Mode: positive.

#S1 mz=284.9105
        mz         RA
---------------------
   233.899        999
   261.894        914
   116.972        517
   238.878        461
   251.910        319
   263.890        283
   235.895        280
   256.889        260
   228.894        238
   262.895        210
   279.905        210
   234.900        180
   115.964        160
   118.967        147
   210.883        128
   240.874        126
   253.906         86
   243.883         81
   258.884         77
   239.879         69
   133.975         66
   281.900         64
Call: Reads as inorganic or metal-containing ion. (p = 0.80). Retention 654 s.

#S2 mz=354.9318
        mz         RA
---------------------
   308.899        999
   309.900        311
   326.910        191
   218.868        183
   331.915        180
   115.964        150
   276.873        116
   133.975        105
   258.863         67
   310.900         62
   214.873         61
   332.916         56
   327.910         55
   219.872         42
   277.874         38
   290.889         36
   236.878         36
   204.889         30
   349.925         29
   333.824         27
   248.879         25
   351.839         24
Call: Reads as inorganic or metal-containing ion. (p = 0.80). Retention 654 s.

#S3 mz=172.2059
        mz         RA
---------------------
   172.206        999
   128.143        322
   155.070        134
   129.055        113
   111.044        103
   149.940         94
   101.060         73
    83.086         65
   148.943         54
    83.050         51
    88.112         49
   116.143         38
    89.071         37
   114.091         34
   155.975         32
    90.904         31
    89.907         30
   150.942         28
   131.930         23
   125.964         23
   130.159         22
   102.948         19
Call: Ion formula probably C11H26N+. This scan alone may not settle the call. Retention 654 s.

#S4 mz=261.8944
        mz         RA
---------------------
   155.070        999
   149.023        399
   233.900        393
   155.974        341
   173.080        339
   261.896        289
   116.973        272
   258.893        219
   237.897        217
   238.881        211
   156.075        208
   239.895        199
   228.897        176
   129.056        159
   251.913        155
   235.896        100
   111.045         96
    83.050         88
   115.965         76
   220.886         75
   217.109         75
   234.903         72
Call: Reads as inorganic or metal-containing ion. (p = 0.80). Retention 655 s.

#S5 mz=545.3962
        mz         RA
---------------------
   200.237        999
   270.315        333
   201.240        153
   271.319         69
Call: Tentative formulas, best first: C29H57N2O5S+ 0.09. Retention 655 s.

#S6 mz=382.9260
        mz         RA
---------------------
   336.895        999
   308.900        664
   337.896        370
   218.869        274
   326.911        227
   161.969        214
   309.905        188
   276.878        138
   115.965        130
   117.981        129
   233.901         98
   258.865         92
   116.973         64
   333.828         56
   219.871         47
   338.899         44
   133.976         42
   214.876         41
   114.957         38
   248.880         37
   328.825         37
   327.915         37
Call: Reads as inorganic or metal-containing ion. (p = 0.80). Retention 655 s.

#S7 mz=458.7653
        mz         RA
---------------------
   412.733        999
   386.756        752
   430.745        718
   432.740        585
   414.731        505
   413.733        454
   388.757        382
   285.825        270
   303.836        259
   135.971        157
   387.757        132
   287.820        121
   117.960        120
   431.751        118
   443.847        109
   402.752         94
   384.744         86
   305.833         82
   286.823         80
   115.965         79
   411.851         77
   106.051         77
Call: Reads as inorganic or metal-containing ion. (p = 0.80). Retention 656 s.

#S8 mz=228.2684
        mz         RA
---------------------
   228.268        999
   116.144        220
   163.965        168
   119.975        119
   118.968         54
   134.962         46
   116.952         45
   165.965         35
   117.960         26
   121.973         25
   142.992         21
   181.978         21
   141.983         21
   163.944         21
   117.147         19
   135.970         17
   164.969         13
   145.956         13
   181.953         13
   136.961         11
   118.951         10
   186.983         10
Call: Ion formula probably C15H34N+. This scan alone may not settle the call. Retention 656 s.

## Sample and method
Sample origin: Homo sapiens
Acquired on: Q Exactive
Study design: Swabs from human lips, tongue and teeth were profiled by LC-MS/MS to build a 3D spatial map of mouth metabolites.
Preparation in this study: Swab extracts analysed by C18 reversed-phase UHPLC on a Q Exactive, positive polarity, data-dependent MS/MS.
Material: mouth swab
Method: C18 RP-UHPLC, Q Exactive, positive mode
Project: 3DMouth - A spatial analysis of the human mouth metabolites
Tags: Human, Swab, Mouth, Teeth
